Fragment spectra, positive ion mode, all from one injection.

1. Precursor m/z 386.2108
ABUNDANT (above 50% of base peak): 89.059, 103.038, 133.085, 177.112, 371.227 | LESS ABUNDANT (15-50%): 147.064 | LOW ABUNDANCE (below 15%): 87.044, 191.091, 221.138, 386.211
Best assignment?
Reads as magnesium adduct ion (MgC13H34N2O9+). It comes off at 2.6 min.

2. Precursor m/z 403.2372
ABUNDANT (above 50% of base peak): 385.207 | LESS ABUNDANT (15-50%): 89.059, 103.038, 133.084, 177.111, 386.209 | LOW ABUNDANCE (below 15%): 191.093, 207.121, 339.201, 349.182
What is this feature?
Reads as magnesium adduct ion (MgC14H36N4O6Na+). It comes off at 2.6 min.

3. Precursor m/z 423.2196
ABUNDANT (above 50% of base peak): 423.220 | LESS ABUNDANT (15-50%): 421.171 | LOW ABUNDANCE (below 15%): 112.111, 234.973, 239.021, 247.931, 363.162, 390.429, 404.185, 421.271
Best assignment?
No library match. Formula: undetermined. It comes off at 2.6 min.

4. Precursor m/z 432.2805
ABUNDANT (above 50% of base peak): 415.253 [C18H39O10+] | LESS ABUNDANT (15-50%): 89.059 [C4H9O2+], 133.085 [C6H13O3+], 177.111, 416.257, 432.280 [precursor] | LOW ABUNDANCE (below 15%): 221.138 [C10H21O5+], 227.105, 371.226, 417.258
Annotation?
Likely Nonaethylene glycol, OCCOCCOCCOCCOCCOCCOCCOCCOCCO (C18H38O10, [M+NH4]+). Likely class: Organooxygen compounds. It comes off at 2.6 min.
Chance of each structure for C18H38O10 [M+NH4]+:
  Nonaethylene glycol, OCCOCCOCCOCCOCCOCCOCCOCCOCCO (0.87)
  other (0.13)

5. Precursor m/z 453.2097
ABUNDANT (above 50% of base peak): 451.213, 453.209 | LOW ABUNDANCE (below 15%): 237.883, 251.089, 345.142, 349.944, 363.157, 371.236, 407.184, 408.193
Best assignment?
The ion is C18H38KO10+. This ion alone may not settle the call. It comes off at 2.6 min.

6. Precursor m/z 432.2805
ABUNDANT (above 50% of base peak): 415.254 [C18H39O10+] | LESS ABUNDANT (15-50%): 89.059 [C4H9O2+], 133.085 [C6H13O3+], 177.112, 416.257, 432.281 [precursor] | LOW ABUNDANCE (below 15%): 221.137 [C10H21O5+], 227.104, 327.200, 371.227
What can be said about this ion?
Likely Nonaethylene glycol, OCCOCCOCCOCCOCCOCCOCCOCCOCCO (C18H38O10, [M+NH4]+). Likely class: Organooxygen compounds. It comes off at 2.7 min.
Chance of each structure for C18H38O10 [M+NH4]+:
  Nonaethylene glycol, OCCOCCOCCOCCOCCOCCOCCOCCOCCO (0.87)
  other (0.13)

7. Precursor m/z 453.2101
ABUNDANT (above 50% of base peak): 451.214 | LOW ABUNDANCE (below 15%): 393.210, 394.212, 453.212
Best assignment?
The ion is C18H38KO10+. This ion alone may not settle the call. Much of the strong signal is not assigned to this ion. It comes off at 2.7 min.

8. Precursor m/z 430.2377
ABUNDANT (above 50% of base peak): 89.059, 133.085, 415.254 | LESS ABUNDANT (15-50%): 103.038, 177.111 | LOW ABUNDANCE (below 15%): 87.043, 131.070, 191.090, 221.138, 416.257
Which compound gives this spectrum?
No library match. Formula: undetermined. Low-mass fragments fit 133.085 C6H13O3+, 131.070 C6H11O3+, 103.038 C4H7O3+, 89.059 C4H9O2+, 87.043 C4H7O2+. It comes off at 2.7 min.

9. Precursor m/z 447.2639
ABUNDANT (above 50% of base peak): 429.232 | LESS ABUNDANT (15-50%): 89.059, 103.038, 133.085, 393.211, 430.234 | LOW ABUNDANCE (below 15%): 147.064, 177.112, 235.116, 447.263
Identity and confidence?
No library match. Formula: undetermined. Low-mass fragments fit 133.085 C6H13O3+, 89.059 C4H9O2+. It comes off at 2.7 min.

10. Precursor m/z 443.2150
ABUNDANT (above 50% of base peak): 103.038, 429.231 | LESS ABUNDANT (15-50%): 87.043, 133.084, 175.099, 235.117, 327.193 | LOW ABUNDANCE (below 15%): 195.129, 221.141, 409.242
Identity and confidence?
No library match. Formula: undetermined. Low-mass fragments fit 103.038 C4H7O3+. It comes off at 2.7 min.

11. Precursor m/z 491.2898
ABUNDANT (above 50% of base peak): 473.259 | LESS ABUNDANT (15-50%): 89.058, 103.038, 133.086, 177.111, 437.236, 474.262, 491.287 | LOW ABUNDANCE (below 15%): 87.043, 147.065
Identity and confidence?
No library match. Formula: undetermined. Low-mass fragments fit 147.065 C6H11O4+, 103.038 C4H7O3+, 87.043 C4H7O2+. It comes off at 2.8 min.

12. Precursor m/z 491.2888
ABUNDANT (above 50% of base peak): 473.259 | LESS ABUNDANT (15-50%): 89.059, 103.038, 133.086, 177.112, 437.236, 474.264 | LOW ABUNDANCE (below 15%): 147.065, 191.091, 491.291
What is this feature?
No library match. Formula: undetermined. Low-mass fragments fit 133.086 C6H13O3+, 103.038 C4H7O3+, 89.059 C4H9O2+. It comes off at 2.8 min.

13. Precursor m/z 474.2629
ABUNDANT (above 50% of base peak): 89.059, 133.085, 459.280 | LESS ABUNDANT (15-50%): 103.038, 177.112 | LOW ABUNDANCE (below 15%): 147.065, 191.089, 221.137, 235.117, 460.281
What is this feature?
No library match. Formula: undetermined. Low-mass fragments fit 133.085 C6H13O3+, 103.038 C4H7O3+. It comes off at 2.8 min.

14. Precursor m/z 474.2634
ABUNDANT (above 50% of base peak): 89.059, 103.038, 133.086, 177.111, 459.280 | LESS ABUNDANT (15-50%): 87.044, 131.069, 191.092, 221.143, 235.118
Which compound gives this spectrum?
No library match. Formula: undetermined. Low-mass fragments fit 133.086 C6H13O3+, 103.038 C4H7O3+, 89.059 C4H9O2+, 87.044 C4H7O2+. It comes off at 2.8 min.

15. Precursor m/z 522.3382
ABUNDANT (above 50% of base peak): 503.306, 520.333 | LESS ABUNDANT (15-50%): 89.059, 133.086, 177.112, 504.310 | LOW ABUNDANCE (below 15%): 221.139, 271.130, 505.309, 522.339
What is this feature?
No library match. Formula: undetermined. Low-mass fragments fit 133.086 C6H13O3+, 89.059 C4H9O2+. It comes off at 2.8 min.

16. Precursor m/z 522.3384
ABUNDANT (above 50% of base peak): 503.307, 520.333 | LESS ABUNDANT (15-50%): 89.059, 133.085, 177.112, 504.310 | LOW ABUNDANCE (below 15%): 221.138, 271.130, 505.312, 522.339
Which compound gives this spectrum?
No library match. Formula: undetermined. Low-mass fragments fit 133.085 C6H13O3+, 89.059 C4H9O2+. It comes off at 2.9 min.

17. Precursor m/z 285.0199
ABUNDANT (above 50% of base peak): 156.010 [C6H6NO2S+], 285.019 [precursor] | LESS ABUNDANT (15-50%): 92.049 [C6H6N+], 108.044 [C6H6NO+], 130.017 | LOW ABUNDANCE (below 15%): 85.086, 89.059, 131.013, 157.015, 207.131
Identity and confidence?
Likely Sulfachloropyridazine, Nc1ccc(S(=O)(=O)Nc2ccc(Cl)nn2)cc1 (C10H9ClN4O2S, [M+H]+). Likely class: Benzene and substituted derivatives. It comes off at 2.9 min.
Chance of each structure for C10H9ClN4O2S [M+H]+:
  Sulfachloropyridazine, Nc1ccc(S(=O)(=O)Nc2ccc(Cl)nn2)cc1 (0.88)
  Sulfaclozine, Nc1ccc(S(=O)(=O)Nc2cncc(Cl)n2)cc1 (0.04)
  other (0.08)

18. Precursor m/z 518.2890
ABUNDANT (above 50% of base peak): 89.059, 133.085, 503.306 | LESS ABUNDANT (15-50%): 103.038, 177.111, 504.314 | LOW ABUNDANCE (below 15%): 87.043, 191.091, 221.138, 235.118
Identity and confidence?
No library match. Formula: undetermined. Low-mass fragments fit 133.085 C6H13O3+, 103.038 C4H7O3+, 89.059 C4H9O2+, 87.043 C4H7O2+. It comes off at 2.9 min.

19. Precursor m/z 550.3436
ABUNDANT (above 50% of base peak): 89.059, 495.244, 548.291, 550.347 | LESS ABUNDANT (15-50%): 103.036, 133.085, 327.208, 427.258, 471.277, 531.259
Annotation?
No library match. Formula: undetermined. Low-mass fragments fit 133.085 C6H13O3+, 89.059 C4H9O2+. It comes off at 2.9 min.

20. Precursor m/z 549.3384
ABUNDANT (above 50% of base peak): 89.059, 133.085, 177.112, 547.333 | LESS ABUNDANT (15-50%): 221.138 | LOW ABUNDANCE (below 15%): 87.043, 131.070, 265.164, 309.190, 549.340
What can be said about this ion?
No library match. Formula: undetermined. Low-mass fragments fit 133.085 C6H13O3+, 131.070 C6H11O3+, 89.059 C4H9O2+, 87.043 C4H7O2+. It comes off at 2.9 min.

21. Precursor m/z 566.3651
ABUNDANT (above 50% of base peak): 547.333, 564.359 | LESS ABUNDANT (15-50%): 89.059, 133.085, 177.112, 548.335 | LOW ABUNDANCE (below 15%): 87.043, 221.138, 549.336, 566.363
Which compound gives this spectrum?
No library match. Formula: undetermined. Low-mass fragments fit 133.085 C6H13O3+, 89.059 C4H9O2+. It comes off at 2.9 min.

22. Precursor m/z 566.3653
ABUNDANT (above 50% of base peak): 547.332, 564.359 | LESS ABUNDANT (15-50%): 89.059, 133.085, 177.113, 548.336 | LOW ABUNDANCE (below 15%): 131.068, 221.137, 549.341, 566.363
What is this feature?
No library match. Formula: undetermined. Low-mass fragments fit 133.085 C6H13O3+, 89.059 C4H9O2+. It comes off at 3.0 min.

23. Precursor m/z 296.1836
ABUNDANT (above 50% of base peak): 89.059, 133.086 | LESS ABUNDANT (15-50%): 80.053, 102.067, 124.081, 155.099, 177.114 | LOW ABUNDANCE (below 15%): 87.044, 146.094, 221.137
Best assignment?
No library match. Formula: undetermined. Low-mass fragments fit 133.086 C6H13O3+, 89.059 C4H9O2+, 87.044 C4H7O2+. It comes off at 3.0 min.

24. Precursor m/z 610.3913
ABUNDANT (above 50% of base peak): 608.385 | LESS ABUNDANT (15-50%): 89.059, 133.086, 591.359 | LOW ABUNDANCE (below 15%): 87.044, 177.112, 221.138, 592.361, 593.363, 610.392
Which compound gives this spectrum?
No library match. Formula: undetermined. Low-mass fragments fit 133.086 C6H13O3+, 89.059 C4H9O2+. It comes off at 3.0 min.

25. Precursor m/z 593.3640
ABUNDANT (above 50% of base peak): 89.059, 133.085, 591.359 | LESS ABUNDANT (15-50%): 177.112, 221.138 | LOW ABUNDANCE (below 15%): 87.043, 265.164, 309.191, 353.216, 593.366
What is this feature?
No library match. Formula: undetermined. Low-mass fragments fit 133.085 C6H13O3+, 89.059 C4H9O2+, 87.043 C4H7O2+. It comes off at 3.0 min.

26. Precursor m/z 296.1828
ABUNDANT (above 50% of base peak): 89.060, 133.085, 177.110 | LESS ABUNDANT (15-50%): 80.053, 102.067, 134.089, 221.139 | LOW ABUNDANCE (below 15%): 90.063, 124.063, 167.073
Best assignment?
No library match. Formula: undetermined. Low-mass fragments fit 89.060 C4H9O2+. It comes off at 3.0 min.

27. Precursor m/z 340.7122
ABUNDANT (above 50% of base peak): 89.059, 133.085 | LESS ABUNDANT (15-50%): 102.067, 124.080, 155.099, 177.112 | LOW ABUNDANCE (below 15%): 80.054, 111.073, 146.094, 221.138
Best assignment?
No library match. Formula: undetermined. Low-mass fragments fit 133.085 C6H13O3+, 89.059 C4H9O2+. It comes off at 3.1 min.

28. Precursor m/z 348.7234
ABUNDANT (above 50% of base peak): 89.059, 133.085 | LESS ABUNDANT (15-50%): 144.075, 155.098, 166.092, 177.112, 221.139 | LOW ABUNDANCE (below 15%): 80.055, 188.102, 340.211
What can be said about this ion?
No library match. Formula: undetermined. Low-mass fragments fit 133.085 C6H13O3+, 89.059 C4H9O2+. It comes off at 3.1 min.

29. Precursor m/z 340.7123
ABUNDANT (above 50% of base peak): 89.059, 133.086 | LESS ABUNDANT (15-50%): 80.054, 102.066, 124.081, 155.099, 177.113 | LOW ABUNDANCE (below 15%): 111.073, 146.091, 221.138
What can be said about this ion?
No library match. Formula: undetermined. Low-mass fragments fit 133.086 C6H13O3+, 102.066 C3H8N3O+, 89.059 C4H9O2+. It comes off at 3.2 min.

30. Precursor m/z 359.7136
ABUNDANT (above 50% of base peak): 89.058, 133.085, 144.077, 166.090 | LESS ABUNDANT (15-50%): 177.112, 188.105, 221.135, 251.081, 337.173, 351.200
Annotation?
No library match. Formula: undetermined. It comes off at 3.2 min.

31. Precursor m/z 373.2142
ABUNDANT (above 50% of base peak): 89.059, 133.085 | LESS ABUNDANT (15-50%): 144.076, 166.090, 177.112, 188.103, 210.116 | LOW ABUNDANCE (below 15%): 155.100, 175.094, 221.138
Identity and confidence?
Reads as magnesium adduct ion (MgC11H33N4O8+). It comes off at 3.2 min.

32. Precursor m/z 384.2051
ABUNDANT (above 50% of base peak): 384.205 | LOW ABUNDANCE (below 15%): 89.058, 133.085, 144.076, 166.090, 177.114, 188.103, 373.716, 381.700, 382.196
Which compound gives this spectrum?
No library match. Formula: undetermined. Low-mass fragments fit 144.076 C5H10N3O2+, 133.085 C6H13O3+. It comes off at 3.2 min.

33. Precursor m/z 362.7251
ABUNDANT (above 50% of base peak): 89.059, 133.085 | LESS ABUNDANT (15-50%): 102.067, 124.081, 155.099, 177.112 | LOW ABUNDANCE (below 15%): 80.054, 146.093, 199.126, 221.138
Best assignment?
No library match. Formula: undetermined. Low-mass fragments fit 133.085 C6H13O3+, 89.059 C4H9O2+. It comes off at 3.2 min.

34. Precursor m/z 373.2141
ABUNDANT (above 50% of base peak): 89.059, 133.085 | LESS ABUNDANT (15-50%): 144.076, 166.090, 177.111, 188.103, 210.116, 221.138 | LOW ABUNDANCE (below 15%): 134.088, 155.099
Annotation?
Reads as magnesium adduct ion (MgC11H33N4O8+). It comes off at 3.2 min.

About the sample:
Source: Homo sapiens
MS platform: maXis impact HD
Study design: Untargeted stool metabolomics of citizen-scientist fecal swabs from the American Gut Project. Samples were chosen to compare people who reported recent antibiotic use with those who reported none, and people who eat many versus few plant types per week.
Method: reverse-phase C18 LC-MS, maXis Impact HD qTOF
Extract: 90% ethanol-water
Material: stool (fecal swab)
Dataset: American Gut Phase 1 - Metabolomics
Repository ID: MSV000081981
